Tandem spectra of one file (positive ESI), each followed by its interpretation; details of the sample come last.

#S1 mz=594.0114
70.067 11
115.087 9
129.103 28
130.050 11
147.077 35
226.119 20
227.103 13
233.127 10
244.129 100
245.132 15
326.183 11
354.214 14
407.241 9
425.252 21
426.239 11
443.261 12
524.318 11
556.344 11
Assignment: By mass alone: 130.050 C5H8NO3+, 129.103 C6H13N2O+, 115.087 C5H11N2O+. No formula scored well. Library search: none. RT 217 s.

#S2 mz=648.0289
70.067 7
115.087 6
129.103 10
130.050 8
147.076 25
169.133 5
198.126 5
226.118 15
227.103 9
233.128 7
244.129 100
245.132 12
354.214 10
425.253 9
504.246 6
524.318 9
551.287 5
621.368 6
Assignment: By mass alone: 147.076 C5H11N2O3+, 130.050 C5H8NO3+, 129.103 C6H13N2O+, 115.087 C5H11N2O+. No formula scored well. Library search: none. RT 218 s.

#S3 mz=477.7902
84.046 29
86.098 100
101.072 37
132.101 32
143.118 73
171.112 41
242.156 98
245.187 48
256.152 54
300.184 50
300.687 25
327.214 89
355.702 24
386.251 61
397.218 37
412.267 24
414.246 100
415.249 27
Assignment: No formula scored well. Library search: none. RT 222 s.

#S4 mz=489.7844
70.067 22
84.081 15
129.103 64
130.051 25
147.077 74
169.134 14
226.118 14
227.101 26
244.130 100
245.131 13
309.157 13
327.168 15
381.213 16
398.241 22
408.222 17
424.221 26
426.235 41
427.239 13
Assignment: By mass alone: 130.051 C5H8NO3+, 129.103 C6H13N2O+, 84.081 C5H10N+. No formula scored well. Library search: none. RT 225 s.

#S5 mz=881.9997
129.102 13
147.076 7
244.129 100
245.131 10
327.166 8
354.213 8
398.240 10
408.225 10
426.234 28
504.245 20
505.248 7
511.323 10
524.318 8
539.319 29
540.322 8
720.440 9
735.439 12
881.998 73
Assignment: By mass alone: 147.076 C5H11N2O3+, 129.102 C6H13N2O+. No formula scored well. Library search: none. RT 230 s.

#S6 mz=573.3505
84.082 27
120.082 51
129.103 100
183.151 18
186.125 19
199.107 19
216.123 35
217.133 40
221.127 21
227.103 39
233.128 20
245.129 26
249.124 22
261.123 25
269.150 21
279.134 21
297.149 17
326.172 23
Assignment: By mass alone: 129.103 C6H13N2O+, 120.082 C8H10N+. No formula scored well. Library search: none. RT 236 s.

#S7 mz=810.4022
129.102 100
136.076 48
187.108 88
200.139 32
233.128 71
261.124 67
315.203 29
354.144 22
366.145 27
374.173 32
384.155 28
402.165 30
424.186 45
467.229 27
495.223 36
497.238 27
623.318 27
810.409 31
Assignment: Best ion formula, uncertain: C40H56N7O11+. RT 245 s.
Peaks:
  129.102: C6H13N2O+
  136.076: C8H10NO+
  187.108: C8H15N2O3+
  200.139: C9H18N3O2+
  233.128: C13H17N2O2+
  261.124: C14H17N2O3+
  315.203: C14H27N4O4+
  402.165: C20H24N3O6+
  810.409: C40H56N7O11+ (precursor)

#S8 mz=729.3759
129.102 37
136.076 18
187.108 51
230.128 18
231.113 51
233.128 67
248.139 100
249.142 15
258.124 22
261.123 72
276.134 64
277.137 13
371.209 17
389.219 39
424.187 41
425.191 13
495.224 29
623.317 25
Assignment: By mass alone: 129.102 C6H13N2O+. No formula scored well. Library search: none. RT 246 s.

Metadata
Source given for the study: food metagenome
Mass spectrometer: maXis
Material: food and beverage
Extract: ethanol
Method: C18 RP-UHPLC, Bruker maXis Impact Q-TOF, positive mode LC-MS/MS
Dataset: Global Foodomics dataset 3500
MassIVE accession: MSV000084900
